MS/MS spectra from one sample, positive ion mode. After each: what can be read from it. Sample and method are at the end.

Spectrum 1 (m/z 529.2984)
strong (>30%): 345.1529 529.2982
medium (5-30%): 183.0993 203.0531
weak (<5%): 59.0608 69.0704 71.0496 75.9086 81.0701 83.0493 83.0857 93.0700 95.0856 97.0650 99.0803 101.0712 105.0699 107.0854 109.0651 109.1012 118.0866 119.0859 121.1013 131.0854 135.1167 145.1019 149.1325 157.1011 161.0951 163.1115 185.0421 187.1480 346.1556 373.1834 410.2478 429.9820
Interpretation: Low-mass fragments fit 107.0854 C8H11+, 101.0712 C4H9N2O+, 81.0701 C6H9+, 59.0608 C2H7N2+. Eluted at 4.1 min.

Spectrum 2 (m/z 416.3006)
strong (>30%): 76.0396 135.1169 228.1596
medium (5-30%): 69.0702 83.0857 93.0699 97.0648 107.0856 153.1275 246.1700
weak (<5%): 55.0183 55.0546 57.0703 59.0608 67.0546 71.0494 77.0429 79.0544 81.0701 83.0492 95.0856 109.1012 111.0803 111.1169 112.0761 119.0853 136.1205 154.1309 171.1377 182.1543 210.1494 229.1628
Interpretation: Best ion formula, uncertain: C22H42NO6+. (p = 0.78). Eluted at 4.6 min.
Annotated peaks: 69.0702 C5H9+ | 76.0396 C2H6NO2+ | 83.0857 C6H11+ | 93.0699 C7H9+ | 97.0648 C6H9O+ | 107.0856 C8H11+ | 135.1169 C10H15+ | 153.1275 C10H17O+ | 228.1596 C12H22NO3+ | 246.1700 C12H24NO4+

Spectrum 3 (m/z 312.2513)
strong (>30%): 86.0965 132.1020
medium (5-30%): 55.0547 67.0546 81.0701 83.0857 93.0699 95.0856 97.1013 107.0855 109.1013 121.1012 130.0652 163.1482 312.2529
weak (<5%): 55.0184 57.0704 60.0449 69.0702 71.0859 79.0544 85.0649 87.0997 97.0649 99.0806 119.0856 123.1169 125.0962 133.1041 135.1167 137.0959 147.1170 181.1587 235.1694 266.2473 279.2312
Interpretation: Likely the lipid FA 12:1 amide of leucine (C18H33NO3, [M+H]+). (p = 0.73). Eluted at 4.4 min.
Annotated peaks: 55.0547 C4H7+ | 67.0546 C5H7+ | 69.0702 C5H9+ | 79.0544 C6H7+ | 81.0701 C6H9+ | 83.0857 C6H11+ | 86.0965 C5H12N+ | 93.0699 C7H9+ | 95.0856 C7H11+ | 97.0649 C6H9O+ | 97.1013 C7H13+ | 107.0855 C8H11+ | 109.1013 C8H13+ | 121.1012 C9H13+ | 130.0652 C9H8N+ | 132.1020 C6H14NO2+ | 163.1482 C12H19+ | 312.2529 C18H34NO3+ precursor

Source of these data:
Source given for the study: environmental samples
Mass spectrometer: Q Exactive
Preparation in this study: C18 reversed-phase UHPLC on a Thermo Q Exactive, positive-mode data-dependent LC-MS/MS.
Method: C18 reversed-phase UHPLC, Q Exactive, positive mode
Study: EMP 500 Metabolomics
Keywords: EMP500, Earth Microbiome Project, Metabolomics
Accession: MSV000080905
